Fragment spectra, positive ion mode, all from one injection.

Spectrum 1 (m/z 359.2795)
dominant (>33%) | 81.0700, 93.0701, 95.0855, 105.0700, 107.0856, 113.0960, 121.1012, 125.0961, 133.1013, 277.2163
Ion C20H39O5+, likely [M+H]+ of C20H38O5; structure open. This scan alone may not settle the call. Retention time: 330 s.

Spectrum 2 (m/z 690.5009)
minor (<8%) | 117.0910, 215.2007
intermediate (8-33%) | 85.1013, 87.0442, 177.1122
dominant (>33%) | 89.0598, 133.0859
[M+NH4]+ of C33H68O13; best candidate, uncertain: CCCCCCCCCOCCOCCOCCOCCOCCOCCOCCOCCOCCOCCOCCOCCO. Likely class: Organooxygen compounds. Retention time: 332 s.
Structure candidates for C33H68O13 [M+NH4]+, most likely first: CCCCCCCCCOCCOCCOCCOCCOCCOCCOCCOCCOCCOCCOCCOCCO: 52% | none of these: 48%

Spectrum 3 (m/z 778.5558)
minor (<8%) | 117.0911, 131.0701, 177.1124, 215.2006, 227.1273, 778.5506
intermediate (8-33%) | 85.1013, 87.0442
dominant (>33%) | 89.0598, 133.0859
Tentatively CCCCCCCCCOCCOCCOCCOCCOCCOCCOCCOCCOCCOCCOCCOCCOCCOCCO or a related isomer (C37H76O15, [M+NH4]+). Retention time: 333 s.
Structure candidates for C37H76O15 [M+NH4]+, most likely first: CCCCCCCCCOCCOCCOCCOCCOCCOCCOCCOCCOCCOCCOCCOCCOCCOCCO: 38% | none of these: 62%

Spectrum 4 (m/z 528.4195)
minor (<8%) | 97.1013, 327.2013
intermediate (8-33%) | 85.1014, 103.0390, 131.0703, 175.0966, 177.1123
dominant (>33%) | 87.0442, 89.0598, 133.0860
Low-mass fragments fit 133.0860 C6H13O3+, 131.0703 C6H11O3+, 103.0390 C4H7O3+, 89.0598 C4H9O2+, 87.0442 C4H7O2+, 85.1014 C6H13+. Often a marker: 133.0860 (polyethylene glycol unit), 89.0598 (polyethylene glycol unit); isomers are possible. No formula scored well. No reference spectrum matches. Retention time: 334 s.

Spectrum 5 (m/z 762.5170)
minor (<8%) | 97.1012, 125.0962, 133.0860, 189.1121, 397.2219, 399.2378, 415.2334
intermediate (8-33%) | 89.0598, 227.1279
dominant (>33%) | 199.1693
Low-mass fragments fit 133.0860 C6H13O3+, 125.0962 C8H13O+, 97.1012 C7H13+, 89.0598 C4H9O2+. Often a marker: 89.0598 (polyethylene glycol unit); isomers are possible. No formula scored well. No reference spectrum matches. Retention time: 335 s.

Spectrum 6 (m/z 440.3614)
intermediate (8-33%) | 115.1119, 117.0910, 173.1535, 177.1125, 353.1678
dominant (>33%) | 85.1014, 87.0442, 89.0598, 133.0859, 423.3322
Low-mass fragments fit 173.1535 C10H21O2+, 133.0859 C6H13O3+, 117.0910 C6H13O2+, 115.1119 C7H15O+, 89.0598 C4H9O2+, 87.0442 C4H7O2+, 85.1014 C6H13+. Often a marker: 133.0859 (polyethylene glycol unit), 89.0598 (polyethylene glycol unit); isomers are possible. No formula scored well. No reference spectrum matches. Retention time: 338 s.

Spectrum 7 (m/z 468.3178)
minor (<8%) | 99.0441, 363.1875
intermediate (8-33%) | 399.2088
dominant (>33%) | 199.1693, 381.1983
Candidate ion formulas, none certain: C22H46NO9+ (score 0.08, explains 69%). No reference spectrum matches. Retention time: 338 s.

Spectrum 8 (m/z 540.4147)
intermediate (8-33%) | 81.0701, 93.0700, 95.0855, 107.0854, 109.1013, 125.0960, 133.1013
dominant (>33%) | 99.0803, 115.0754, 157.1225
Low-mass fragments fit 157.1225 C9H17O2+, 133.1013 C10H13+, 125.0960 C8H13O+, 115.0754 C6H11O2+, 107.0854 C8H11+, 99.0803 C6H11O+, 93.0700 C7H9+, 81.0701 C6H9+. Candidate ion formulas, none certain: C33H54N3O3+ (score 0.10, explains 100%). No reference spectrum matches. Retention time: 339 s.

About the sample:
Organism listed for the study: Homo sapiens
MS platform: Q Exactive
Study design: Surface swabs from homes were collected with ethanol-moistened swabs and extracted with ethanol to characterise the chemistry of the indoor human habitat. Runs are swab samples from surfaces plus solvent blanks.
Material: surface swab
Extract: ethanol
Setting: house
Dataset: Homechem LCMS data
